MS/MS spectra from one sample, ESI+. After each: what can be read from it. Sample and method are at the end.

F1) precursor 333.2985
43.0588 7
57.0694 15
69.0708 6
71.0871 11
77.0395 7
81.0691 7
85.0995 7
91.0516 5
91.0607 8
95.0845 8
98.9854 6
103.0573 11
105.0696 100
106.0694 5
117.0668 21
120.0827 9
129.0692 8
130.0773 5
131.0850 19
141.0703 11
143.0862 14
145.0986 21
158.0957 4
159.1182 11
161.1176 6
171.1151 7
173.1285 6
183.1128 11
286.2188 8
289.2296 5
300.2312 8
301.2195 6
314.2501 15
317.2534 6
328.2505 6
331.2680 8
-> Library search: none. Tentative formulas, best first: C19H41O4+ 0.16. By mass alone: 77.0395 C6H5+, 71.0871 C5H11+, 69.0708 C5H9+, 57.0694 C4H9+. Observed at 553 s.

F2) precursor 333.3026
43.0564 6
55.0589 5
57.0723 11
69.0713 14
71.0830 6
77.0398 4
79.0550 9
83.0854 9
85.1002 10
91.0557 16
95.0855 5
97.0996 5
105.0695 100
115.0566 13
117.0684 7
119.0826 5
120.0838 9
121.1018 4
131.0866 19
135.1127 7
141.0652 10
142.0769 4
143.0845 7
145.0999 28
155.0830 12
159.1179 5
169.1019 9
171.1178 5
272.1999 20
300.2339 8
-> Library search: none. Tentative formulas, best first: C19H41O4+ 0.10. By mass alone: 131.0866 C10H11+, 85.1002 C6H13+, 83.0854 C6H11+, 79.0550 C6H7+, 69.0713 C5H9+. Observed at 554 s.

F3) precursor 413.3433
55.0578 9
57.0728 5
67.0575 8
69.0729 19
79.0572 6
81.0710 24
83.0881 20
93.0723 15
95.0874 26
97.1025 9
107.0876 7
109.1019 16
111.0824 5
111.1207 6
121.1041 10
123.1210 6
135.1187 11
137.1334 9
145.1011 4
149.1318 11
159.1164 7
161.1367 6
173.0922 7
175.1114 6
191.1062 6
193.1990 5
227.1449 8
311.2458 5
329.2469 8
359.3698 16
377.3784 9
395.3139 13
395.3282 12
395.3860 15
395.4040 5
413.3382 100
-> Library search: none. No confident formula. By mass alone: 137.1334 C10H17+, 135.1187 C10H15+, 111.0824 C7H11O+, 109.1019 C8H13+, 97.1025 C7H13+, 95.0874 C7H11+, 81.0710 C6H9+. Observed at 555 s.

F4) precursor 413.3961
55.0559 40 C4H7+
67.0574 33
68.0612 13
69.0706 19 C5H9+
79.0574 14
81.0714 39 C6H9+
83.0498 10 C5H7O+
83.0813 7
93.0681 22
95.0851 100 C7H11+
97.1026 34 C7H13+
105.0703 12 C8H9+
107.0839 27
109.1008 79 C8H13+
111.1146 20
121.0604 8
121.1004 10 C9H13+
123.1184 17 C9H15+
147.0788 9
147.1139 5
159.1184 14
163.1426 10
169.0989 10
173.0927 30
173.0978 10
191.0971 24
199.1534 16
329.2439 7
333.3444 21
377.3752 85
395.3127 15
395.3324 31
395.3866 46 C26H51O2+
-> Best ion formula, uncertain: C26H53O3+. Possibly formed in the source. (p = 0.74). Observed at 555 s.

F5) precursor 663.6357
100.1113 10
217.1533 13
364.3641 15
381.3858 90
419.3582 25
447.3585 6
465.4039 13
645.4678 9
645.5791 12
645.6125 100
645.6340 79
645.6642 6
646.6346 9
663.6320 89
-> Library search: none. Tentative formulas, best first: C42H83N2O3+ 0.16. By mass alone: 100.1113 C6H14N+. Observed at 555 s.

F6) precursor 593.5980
97.1026 4 C7H13+
275.2748 13 C20H35+
284.2945 100 C18H38NO+
285.3003 5
293.2850 20 C20H37O+
310.3106 49 C20H40NO+
-> Best ion formula, uncertain: C38H77N2O2+. (p = 0.86). Observed at 558 s.

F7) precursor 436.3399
46.0664 19 C2H8N+
71.0835 11
87.0462 24
95.0883 6
149.0230 100 C8H5O3+
163.0703 27
167.0405 7
278.2080 19
284.3003 36
-> Best ion formula, uncertain: C26H46NO4+. This scan alone may not settle the call. (p = 0.80). Observed at 558 s.

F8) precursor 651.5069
81.0712 9 C6H9+
83.0869 16 C6H11+
86.0979 52 C5H12N+
93.0756 8
95.0853 14 C7H11+
97.1023 19 C7H13+
100.0784 9
107.0881 12
111.0786 13
111.1182 10 C8H15+
114.0896 12
121.1007 12 C9H13+
125.0984 10
135.1184 21 C10H15+
139.1087 10
142.1238 12 C8H16NO+
149.1272 8
163.1526 9
177.1638 8 C13H21+
185.1640 10 C10H21N2O+
231.1726 76 C11H23N2O3+
240.2351 11 C15H30NO+
268.2972 8
275.2710 55 C15H35N2O2+
293.2874 30 C20H37O+
293.3021 9
308.2660 12
310.3094 100 C20H40NO+
344.2576 13
393.3486 70
413.2660 11 C21H37N2O6+
421.3426 89
439.3541 44
534.4281 8 C31H56N3O4+
538.4302 69 C35H56NO3+
651.5161 23
-> Best ion formula, uncertain: C36H67N4O6+. (p = 0.82). Observed at 558 s.

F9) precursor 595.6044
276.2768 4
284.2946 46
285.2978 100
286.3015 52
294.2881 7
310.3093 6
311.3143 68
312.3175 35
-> Best ion formula, uncertain: C38H77N2O2+. What was isolated is the M+2 isotope of that ion. Observed at 560 s.

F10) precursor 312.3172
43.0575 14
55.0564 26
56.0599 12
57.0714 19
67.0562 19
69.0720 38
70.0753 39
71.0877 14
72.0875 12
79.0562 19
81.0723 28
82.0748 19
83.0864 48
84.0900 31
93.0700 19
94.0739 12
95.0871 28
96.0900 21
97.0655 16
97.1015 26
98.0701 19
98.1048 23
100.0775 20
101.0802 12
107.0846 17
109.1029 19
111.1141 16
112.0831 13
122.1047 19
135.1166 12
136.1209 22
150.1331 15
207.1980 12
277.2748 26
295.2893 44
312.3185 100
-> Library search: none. No confident formula. Precursor loses NH3 to 295.2893. By mass alone: 109.1029 C8H13+, 100.0775 C5H10NO+, 97.1015 C7H13+, 95.0871 C7H11+, 83.0864 C6H11+, 57.0714 C4H9+. Observed at 560 s.

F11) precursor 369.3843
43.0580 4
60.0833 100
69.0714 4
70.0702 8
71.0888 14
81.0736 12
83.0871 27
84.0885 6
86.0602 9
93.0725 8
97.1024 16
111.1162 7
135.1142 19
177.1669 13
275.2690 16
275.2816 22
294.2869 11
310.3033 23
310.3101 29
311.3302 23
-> C23H49N2O+; most likely C23H48N2O as [M+H]+. No structure assigned. Much of the strong signal is not assigned to this ion. Observed at 560 s.

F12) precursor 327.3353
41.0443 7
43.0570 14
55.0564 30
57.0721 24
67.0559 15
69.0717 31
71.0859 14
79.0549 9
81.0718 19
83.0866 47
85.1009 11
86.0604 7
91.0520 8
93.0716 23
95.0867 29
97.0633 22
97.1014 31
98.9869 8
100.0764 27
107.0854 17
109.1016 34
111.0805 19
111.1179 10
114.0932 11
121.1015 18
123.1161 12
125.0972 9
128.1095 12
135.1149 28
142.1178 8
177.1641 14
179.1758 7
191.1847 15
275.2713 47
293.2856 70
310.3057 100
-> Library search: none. No confident formula. By mass alone: 121.1015 C9H13+, 114.0932 C6H12NO+, 111.1179 C8H15+, 109.1016 C8H13+, 97.1014 C7H13+, 95.0867 C7H11+, 93.0716 C7H9+, 86.0604 C4H8NO+, 85.1009 C6H13+, 83.0866 C6H11+, 79.0549 C6H7+, 71.0859 C5H11+, 67.0559 C5H7+. Observed at 561 s.

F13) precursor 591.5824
83.0866 6 C6H11+
95.0859 6 C7H11+
97.1015 7 C7H13+
111.1168 5 C8H15+
121.1026 6 C9H13+
135.1172 6 C10H15+
149.1332 5 C11H17+
163.1502 4 C12H19+
247.2429 13 C18H31+
265.2520 14 C18H33O+
275.2780 14
282.2796 90 C18H36NO+
293.2826 19 C20H37O+
310.3104 100 C20H40NO+
-> Best ion formula, uncertain: C38H75N2O2+. (p = 0.68). Observed at 561 s.

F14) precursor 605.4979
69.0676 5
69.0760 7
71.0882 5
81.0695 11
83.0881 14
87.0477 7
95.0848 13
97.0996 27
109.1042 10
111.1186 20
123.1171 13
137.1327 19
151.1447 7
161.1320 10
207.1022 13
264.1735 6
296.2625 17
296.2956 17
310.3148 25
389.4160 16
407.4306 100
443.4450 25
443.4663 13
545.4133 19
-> Ion formula C34H69O8+; adduct and structure open. Observed at 562 s.

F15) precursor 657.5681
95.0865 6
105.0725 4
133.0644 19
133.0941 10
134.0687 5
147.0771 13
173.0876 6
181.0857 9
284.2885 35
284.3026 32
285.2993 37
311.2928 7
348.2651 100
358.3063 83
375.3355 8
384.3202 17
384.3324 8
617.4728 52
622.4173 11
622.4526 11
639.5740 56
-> Ion formula C40H78KN2O2+; adduct and structure open. Another ion of the same compound would help confirm this. Much of the strong signal is not assigned to this ion. Observed at 562 s.

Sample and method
Source given for the study: unidentified soil organisms
MS platform: TripleTOF 5600
Method: positive mode, TripleTOF 5600
Material: soil
Title: Nitrogen deposition soil samples
Accession: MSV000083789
